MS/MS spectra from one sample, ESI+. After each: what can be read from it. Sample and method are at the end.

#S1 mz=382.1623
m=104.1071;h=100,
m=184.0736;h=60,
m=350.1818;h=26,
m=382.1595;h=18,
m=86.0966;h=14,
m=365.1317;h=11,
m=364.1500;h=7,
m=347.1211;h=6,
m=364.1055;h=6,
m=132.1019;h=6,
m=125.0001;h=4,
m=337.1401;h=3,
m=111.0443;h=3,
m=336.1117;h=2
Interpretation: Ranked ion formulas (unconfirmed): C15H29NO8P+, score 0.79. If right, neutral C15H28NO8P, [M+H]+. Under C15H29NO8P+: fragments: 184.0736 C5H15NO4P+, 132.1019 C6H14NO2+, 125.0001 C2H6O4P+, 104.1071 C5H14NO+, 86.0966 C5H12N+. Retention 2.2 min.

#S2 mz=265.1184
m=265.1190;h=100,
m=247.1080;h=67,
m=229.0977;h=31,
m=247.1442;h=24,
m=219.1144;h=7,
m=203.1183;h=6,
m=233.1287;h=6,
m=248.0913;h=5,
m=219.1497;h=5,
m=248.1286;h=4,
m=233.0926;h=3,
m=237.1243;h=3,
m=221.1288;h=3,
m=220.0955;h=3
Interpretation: C13H17N2O4+; most likely C13H16N2O4 as [M+H]+. No structure assigned. Retention 2.7 min.
Peak assignments: m/z 203.1183 C12H15N2O+ (CH2O3 lost) | m/z 221.1288 C12H17N2O2+ (CO2 lost) | m/z 229.0977 C13H13N2O2+ (2 H2O lost) | m/z 233.0926 C12H13N2O3+ (CH4O lost) | m/z 237.1243 C12H17N2O3+ (CO lost) | m/z 247.1080 C13H15N2O3+ (H2O lost) | m/z 248.0913 C13H14NO4+ (NH3 lost) | m/z 265.1190 C13H17N2O4+ (precursor)

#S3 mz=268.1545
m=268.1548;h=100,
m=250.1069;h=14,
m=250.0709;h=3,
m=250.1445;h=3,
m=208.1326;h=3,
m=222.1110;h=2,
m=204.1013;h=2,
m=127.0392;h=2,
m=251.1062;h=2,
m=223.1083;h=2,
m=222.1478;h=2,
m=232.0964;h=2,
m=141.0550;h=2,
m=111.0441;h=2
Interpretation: C14H22NO4+; most likely C14H21NO4 as [M+H]+. No structure assigned. Retention 1.8 min.

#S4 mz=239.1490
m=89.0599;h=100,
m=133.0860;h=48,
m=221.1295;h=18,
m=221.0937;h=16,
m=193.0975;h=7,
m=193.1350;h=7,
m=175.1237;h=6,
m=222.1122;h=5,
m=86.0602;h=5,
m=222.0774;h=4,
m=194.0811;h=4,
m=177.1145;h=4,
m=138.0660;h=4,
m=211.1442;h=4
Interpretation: Fragments with one fitting formula: 133.0860 C6H13O3+, 89.0599 C4H9O2+. Commonly read as 133.0860 (polyethylene glycol unit), 89.0599 (polyethylene glycol unit), though other structures fit. Ranked ion formulas (unconfirmed): C10H23O6+, score 0.41. Retention 2.0 min.

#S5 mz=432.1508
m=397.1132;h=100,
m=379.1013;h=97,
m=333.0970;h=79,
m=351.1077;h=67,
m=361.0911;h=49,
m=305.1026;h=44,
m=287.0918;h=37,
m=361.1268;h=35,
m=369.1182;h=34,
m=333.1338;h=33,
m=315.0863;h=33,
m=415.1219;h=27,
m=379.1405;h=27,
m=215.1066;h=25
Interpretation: C18H26NO11+; most likely C18H22O11 as [M+NH4]+. No structure assigned. Retention 2.4 min.
Peak assignments: m/z 215.1066 C14H15O2+ | m/z 287.0918 C16H15O5+ (C2H11NO6 lost) | m/z 305.1026 C16H17O6+ (C2H9NO5 lost) | m/z 315.0863 C17H15O6+ (CH11NO5 lost) | m/z 333.0970 C17H17O7+ (CH9NO4 lost) | m/z 351.1077 C17H19O8+ (CH7NO3 lost) | m/z 369.1182 C17H21O9+ (CH5NO2 lost) | m/z 397.1132 C18H21O10+ (H2O + NH3 lost)

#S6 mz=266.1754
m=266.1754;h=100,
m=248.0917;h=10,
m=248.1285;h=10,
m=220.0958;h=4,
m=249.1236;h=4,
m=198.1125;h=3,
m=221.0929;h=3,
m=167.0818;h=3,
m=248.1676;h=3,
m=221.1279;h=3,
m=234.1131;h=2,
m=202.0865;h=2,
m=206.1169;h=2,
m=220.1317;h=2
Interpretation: The ion is C15H24NO3+. Retention 2.4 min.

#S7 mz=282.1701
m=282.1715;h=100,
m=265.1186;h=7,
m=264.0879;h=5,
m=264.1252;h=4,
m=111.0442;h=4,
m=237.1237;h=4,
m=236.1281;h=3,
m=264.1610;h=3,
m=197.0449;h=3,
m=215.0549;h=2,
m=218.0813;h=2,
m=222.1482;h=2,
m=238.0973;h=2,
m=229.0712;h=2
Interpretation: Ion formula probably C15H24NO4+. Retention 2.0 min.

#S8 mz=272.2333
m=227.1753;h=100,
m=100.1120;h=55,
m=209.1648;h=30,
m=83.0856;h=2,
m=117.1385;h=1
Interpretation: Neutral losses: C2H7N to 227.1753. Ranked ion formulas (unconfirmed): C14H30N3O2+, score 0.84. If right, neutral C14H29N3O2, [M+H]+. Under C14H30N3O2+: main product ions: 227.1753 C12H23N2O2+, 209.1648 C12H21N2O+, 100.1120 C6H14N+. Retention 2.7 min.

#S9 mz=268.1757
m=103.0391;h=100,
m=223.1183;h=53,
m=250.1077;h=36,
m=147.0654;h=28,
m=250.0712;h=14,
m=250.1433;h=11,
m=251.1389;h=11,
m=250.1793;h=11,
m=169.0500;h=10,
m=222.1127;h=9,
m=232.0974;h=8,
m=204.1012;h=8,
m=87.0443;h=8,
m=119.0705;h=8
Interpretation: C11H26NO6+; most likely C11H22O6 as [M+NH4]+. No structure assigned. Retention 2.6 min.
Peak assignments: m/z 87.0443 C4H7O2+ (C7H19NO4 lost) | m/z 103.0391 C4H7O3+ (C7H19NO3 lost) | m/z 119.0705 C5H11O3+ (C6H15NO3 lost) | m/z 147.0654 C6H11O4+ (C5H15NO2 lost) | m/z 223.1183 C9H19O6+ (C2H7N lost)

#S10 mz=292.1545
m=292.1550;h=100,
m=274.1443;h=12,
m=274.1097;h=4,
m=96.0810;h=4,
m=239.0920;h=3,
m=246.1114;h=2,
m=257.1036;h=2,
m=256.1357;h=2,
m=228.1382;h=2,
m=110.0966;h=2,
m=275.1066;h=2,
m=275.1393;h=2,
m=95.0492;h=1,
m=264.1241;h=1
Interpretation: C16H22NO4+; most likely C16H21NO4 as [M+H]+. No structure assigned. Retention 2.1 min.
Peak assignments: m/z 95.0492 C6H7O+ (C10H15NO3 lost) | m/z 96.0810 C6H10N+ (C10H12O4 lost) | m/z 110.0966 C7H12N+ (C9H10O4 lost) | m/z 228.1382 C15H18NO+ (CH2O2 + H2O lost) | m/z 264.1241 C14H18NO4+ (C2H4 lost) | m/z 274.1443 C16H20NO3+ (H2O lost) | m/z 292.1550 C16H22NO4+ (precursor)

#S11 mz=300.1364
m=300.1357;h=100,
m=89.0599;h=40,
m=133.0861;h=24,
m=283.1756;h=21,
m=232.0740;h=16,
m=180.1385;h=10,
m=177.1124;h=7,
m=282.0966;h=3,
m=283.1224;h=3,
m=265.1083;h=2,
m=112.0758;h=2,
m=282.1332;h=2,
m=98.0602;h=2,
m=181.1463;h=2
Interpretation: Neutral losses: C5H8 to 232.0740. Fragments with one fitting formula: 133.0861 C6H13O3+, 112.0758 C6H10NO+, 98.0602 C5H8NO+, 89.0599 C4H9O2+. Commonly read as 133.0861 (polyethylene glycol unit), 89.0599 (polyethylene glycol unit), though other structures fit. Retention 2.5 min.

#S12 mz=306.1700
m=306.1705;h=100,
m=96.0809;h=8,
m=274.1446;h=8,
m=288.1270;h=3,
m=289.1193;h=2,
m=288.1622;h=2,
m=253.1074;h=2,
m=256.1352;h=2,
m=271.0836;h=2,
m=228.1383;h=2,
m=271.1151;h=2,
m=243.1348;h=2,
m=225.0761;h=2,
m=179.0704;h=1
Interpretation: [M+H]+ of C17H23NO4; a weak lead is COC1CC=C2CCN3CCCC4(O)COC(=O)C=C4C23C1 or something close to it. Retention 2.1 min.
Structure candidates for C17H23NO4 [M+H]+, most likely first: COC1CC=C2CCN3CCCC4(O)COC(=O)C=C4C23C1 0.19 | other 0.81
Peak assignments: m/z 96.0809 C6H10N+ | m/z 179.0704 C10H11O3+ (C7H13NO lost) | m/z 228.1383 C15H18NO+ (C2H6O3 lost) | m/z 274.1446 C16H20NO3+ (CH4O lost) | m/z 306.1705 C17H24NO4+ (precursor)

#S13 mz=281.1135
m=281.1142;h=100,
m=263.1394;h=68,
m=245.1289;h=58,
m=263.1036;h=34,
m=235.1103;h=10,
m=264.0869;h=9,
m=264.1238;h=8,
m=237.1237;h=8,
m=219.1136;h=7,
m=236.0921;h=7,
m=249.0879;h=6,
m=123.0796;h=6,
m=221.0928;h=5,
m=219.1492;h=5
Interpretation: Ion formula probably C13H17N2O5+. This spectrum alone may not be enough to confirm it. Retention 1.7 min.

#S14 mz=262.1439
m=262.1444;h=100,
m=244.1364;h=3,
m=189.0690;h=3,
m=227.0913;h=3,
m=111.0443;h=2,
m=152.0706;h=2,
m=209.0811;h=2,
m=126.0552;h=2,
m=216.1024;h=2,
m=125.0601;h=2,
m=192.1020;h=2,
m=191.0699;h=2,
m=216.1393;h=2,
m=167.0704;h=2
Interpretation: C15H20NO3+; most likely C15H19NO3 as [M+H]+. No structure assigned. Retention 1.8 min.
Peak assignments: m/z 111.0443 C6H7O2+ (C9H13NO lost) | m/z 125.0601 C7H9O2+ (C8H11NO lost) | m/z 126.0552 C6H8NO2+ (C9H12O lost) | m/z 152.0706 C8H10NO2+ (C7H10O lost) | m/z 167.0704 C9H11O3+ (C6H9N lost) | m/z 191.0699 C11H11O3+ (C4H9N lost) | m/z 192.1020 C11H14NO2+ (C4H6O lost) | m/z 216.1024 C13H14NO2+ (C2H6O lost) | m/z 216.1393 C14H18NO+ (CH2O2 lost) | m/z 262.1444 C15H20NO3+ (precursor)

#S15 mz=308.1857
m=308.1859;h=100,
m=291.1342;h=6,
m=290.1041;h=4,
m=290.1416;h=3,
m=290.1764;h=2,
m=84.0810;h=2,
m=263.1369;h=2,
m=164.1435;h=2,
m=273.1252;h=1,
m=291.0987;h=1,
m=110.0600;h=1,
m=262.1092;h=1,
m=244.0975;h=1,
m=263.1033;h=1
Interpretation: Ion formula probably C17H26NO4+. Retention 2.3 min.

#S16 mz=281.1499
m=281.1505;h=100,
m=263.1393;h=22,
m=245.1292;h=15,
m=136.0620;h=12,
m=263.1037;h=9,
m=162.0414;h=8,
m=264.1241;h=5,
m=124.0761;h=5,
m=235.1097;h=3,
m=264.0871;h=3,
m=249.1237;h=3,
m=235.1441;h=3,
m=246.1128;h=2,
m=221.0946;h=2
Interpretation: Ion formula probably C14H21N2O4+. Retention 2.4 min.
Peak assignments: m/z 124.0761 C7H10NO+ (C7H11NO3 lost) | m/z 235.1441 C13H19N2O2+ (CH2O2 lost) | m/z 245.1292 C14H17N2O2+ (2 H2O lost) | m/z 246.1128 C14H16NO3+ (H2O + NH3 lost) | m/z 249.1237 C13H17N2O3+ (CH4O lost) | m/z 263.1393 C14H19N2O3+ (H2O lost) | m/z 264.1241 C14H18NO4+ (NH3 lost) | m/z 281.1505 C14H21N2O4+ (precursor)

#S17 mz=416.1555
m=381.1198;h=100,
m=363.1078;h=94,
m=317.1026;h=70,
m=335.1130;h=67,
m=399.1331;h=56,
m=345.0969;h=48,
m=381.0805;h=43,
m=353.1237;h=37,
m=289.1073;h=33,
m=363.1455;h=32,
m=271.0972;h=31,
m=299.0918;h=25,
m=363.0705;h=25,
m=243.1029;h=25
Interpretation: C18H26NO10+; most likely C18H22O10 as [M+NH4]+. No structure assigned. Retention 2.4 min.
Peak assignments: m/z 271.0972 C16H15O4+ (C2H11NO6 lost) | m/z 289.1073 C16H17O5+ (C2H9NO5 lost) | m/z 299.0918 C17H15O5+ (CH11NO5 lost) | m/z 317.1026 C17H17O6+ (CH9NO4 lost) | m/z 335.1130 C17H19O7+ (CH7NO3 lost) | m/z 345.0969 C18H17O7+ (H9NO3 lost) | m/z 353.1237 C17H21O8+ (CH5NO2 lost) | m/z 363.1078 C18H19O8+ (2 H2O + NH3 lost)

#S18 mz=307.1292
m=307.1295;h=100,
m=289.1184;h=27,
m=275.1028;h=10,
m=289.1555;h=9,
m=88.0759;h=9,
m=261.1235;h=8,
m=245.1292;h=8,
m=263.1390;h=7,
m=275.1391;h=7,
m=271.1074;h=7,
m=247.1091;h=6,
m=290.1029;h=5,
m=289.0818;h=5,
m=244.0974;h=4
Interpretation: Ion formula probably C15H19N2O5+. Retention 2.5 min.
Peak assignments: m/z 88.0759 C4H10NO+ | m/z 244.0974 C14H14NO3+ (CH5NO2 lost) | m/z 245.1292 C14H17N2O2+ (CH2O3 lost) | m/z 261.1235 C14H17N2O3+ (CH2O2 lost) | m/z 263.1390 C14H19N2O3+ (CO2 lost) | m/z 271.1074 C15H15N2O3+ (2 H2O lost) | m/z 275.1028 C14H15N2O4+ (CH4O lost) | m/z 289.1184 C15H17N2O4+ (H2O lost) | m/z 290.1029 C15H16NO5+ (NH3 lost) | m/z 307.1295 C15H19N2O5+ (precursor)

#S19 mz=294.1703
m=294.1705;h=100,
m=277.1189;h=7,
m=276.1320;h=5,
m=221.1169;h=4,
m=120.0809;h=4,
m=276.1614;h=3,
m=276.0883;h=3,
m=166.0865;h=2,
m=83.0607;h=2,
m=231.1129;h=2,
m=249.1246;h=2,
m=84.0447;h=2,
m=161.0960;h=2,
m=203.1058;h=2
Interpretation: Ion formula probably C16H24NO4+. Retention 2.3 min.

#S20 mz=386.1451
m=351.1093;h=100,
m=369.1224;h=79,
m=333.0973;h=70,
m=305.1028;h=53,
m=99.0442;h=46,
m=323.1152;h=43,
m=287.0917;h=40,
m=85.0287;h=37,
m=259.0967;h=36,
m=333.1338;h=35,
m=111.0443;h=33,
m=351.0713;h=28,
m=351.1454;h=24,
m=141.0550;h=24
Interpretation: C17H24NO9+; most likely C17H20O9 as [M+NH4]+. No structure assigned. Retention 2.3 min.
Peak assignments: m/z 85.0287 C4H5O2+ | m/z 99.0442 C5H7O2+ | m/z 111.0443 C6H7O2+ | m/z 141.0550 C7H9O3+ | m/z 259.0967 C15H15O4+ (C2H9NO5 lost) | m/z 287.0917 C16H15O5+ (CH9NO4 lost) | m/z 305.1028 C16H17O6+ (CH7NO3 lost) | m/z 333.0973 C17H17O7+ (2 H2O + NH3 lost)

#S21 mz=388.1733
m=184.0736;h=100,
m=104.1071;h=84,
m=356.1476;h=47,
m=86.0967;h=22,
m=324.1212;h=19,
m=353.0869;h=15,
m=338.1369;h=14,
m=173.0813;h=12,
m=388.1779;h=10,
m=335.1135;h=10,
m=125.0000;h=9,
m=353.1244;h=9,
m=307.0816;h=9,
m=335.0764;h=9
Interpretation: C14H31NO9P+; most likely C14H30NO9P as [M+H]+. No structure assigned. Retention 1.8 min.
Peak assignments: m/z 86.0967 C5H12N+ | m/z 104.1071 C5H14NO+ | m/z 125.0000 C2H6O4P+ | m/z 173.0813 C8H13O4+ | m/z 184.0736 C5H15NO4P+ | m/z 324.1212 C12H23NO7P+ (C2H8O2 lost) | m/z 338.1369 C13H25NO7P+ (CH6O2 lost) | m/z 356.1476 C13H27NO8P+ (CH4O lost) | m/z 388.1779 C14H31NO9P+ (precursor)

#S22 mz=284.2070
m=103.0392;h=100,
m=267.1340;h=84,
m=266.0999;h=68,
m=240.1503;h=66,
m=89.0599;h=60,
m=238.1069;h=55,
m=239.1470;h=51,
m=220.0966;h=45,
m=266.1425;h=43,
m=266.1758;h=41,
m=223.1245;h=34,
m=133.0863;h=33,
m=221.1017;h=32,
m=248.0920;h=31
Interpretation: The ion is C12H30NO6+. A better scan would help confirm this. Retention 2.4 min.

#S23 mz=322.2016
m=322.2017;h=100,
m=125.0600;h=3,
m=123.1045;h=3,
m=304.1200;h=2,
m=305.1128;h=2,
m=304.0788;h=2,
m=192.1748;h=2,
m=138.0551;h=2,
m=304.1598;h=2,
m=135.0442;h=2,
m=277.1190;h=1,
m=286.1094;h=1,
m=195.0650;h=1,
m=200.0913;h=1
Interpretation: The ion is C18H28NO4+. A better scan would help confirm this. Retention 1.8 min.
Peak assignments: m/z 125.0600 C7H9O2+ (C11H19NO2 lost) | m/z 135.0442 C8H7O2+ (C10H21NO2 lost) | m/z 138.0551 C7H8NO2+ (C11H20O2 lost) | m/z 192.1748 C13H22N+ (C5H6O4 lost) | m/z 195.0650 C10H11O4+ (C8H17N lost) | m/z 200.0913 C9H14NO4+ (C9H14 lost) | m/z 322.2017 C18H28NO4+ (precursor)

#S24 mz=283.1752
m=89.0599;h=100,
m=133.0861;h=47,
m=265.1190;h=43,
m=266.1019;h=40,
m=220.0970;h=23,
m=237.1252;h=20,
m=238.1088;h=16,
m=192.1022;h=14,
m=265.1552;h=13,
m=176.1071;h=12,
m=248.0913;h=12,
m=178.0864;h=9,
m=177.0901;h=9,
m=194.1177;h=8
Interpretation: Fragments with one fitting formula: 133.0861 C6H13O3+, 89.0599 C4H9O2+. Commonly read as 133.0861 (polyethylene glycol unit), 89.0599 (polyethylene glycol unit), though other structures fit. Retention 2.5 min.

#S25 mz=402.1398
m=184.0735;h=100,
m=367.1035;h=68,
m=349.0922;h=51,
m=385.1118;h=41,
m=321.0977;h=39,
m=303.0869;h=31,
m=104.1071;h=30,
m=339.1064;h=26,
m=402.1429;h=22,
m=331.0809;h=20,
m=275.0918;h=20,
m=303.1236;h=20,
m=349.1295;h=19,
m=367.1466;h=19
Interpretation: Neutral losses: H2O + NH3 to 367.1035. Ranked ion formulas (unconfirmed): C17H24NO10+, score 0.69. Under C17H24NO10+: fragment formulas: 367.1035 C17H19O9+, 349.0922 C17H17O8+, 331.0809 C17H15O7+, 321.0977 C16H17O7+, 303.0869 C16H15O6+, 275.0918 C15H15O5+. Retention 2.0 min.

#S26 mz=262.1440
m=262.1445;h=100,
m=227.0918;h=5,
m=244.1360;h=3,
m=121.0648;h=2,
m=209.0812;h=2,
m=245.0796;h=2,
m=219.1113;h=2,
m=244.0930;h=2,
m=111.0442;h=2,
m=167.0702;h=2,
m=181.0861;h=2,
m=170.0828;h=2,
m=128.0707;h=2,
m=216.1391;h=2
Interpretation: Ion formula probably C15H20NO3+. Retention 2.1 min.
Peak assignments: m/z 111.0442 C6H7O2+ (C9H13NO lost) | m/z 121.0648 C8H9O+ (C7H11NO2 lost) | m/z 128.0707 C6H10NO2+ (C9H10O lost) | m/z 167.0702 C9H11O3+ (C6H9N lost) | m/z 181.0861 C10H13O3+ (C5H7N lost) | m/z 216.1391 C14H18NO+ (CH2O2 lost) | m/z 262.1445 C15H20NO3+ (precursor)

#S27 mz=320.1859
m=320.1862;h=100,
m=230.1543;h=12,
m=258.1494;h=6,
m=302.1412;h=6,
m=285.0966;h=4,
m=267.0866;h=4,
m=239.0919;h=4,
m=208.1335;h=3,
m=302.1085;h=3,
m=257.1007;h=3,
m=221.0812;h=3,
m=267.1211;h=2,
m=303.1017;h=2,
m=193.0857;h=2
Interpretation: Ion formula probably C18H26NO4+. Retention 2.4 min.
Peak assignments: m/z 193.0857 C11H13O3+ (C7H13NO lost) | m/z 208.1335 C12H18NO2+ (C6H8O2 lost) | m/z 221.0812 C12H13O4+ (C6H13N lost) | m/z 230.1543 C15H20NO+ (C3H6O3 lost) | m/z 258.1494 C16H20NO2+ (C2H6O2 lost) | m/z 320.1862 C18H26NO4+ (precursor)

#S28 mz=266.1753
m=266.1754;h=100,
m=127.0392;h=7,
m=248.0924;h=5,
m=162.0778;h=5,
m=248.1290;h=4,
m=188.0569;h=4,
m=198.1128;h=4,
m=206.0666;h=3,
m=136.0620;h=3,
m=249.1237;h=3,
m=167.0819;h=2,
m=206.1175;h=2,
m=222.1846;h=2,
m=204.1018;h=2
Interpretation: Ion formula probably C15H24NO3+. Retention 2.1 min.

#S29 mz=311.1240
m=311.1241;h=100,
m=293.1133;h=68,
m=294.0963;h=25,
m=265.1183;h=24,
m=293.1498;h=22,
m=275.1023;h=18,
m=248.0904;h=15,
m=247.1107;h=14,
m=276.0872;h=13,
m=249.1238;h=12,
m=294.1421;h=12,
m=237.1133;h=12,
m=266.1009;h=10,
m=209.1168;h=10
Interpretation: [M+H]+ of C14H18N2O6; a weak lead is NC(=O)CCC(NC(Cc1ccc(O)cc1)C(=O)O)C(=O)O or something close to it. Class: Carboxylic acids and derivatives. A better scan would help confirm this. Retention 1.9 min.
Structure candidates for C14H18N2O6 [M+H]+, most likely first: NC(=O)CCC(NC(Cc1ccc(O)cc1)C(=O)O)C(=O)O 0.16 | other 0.84
Peak assignments: m/z 209.1168 C12H17O3+ (C2H2N2O3 lost) | m/z 237.1133 C13H17O4+ (CH2N2O2 lost) | m/z 249.1238 C13H17N2O3+ (CH2O3 lost) | m/z 265.1183 C13H17N2O4+ (CH2O2 lost) | m/z 275.1023 C14H15N2O4+ (2 H2O lost) | m/z 276.0872 C14H14NO5+ (H2O + NH3 lost) | m/z 293.1133 C14H17N2O5+ (H2O lost) | m/z 311.1241 C14H19N2O6+ (precursor)

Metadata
Source given for the study: Ocean Environmental Samples
MS platform: Q Exactive
Method: Q Exactive
Data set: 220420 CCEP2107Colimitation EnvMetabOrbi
Tags: Ocean
Accession: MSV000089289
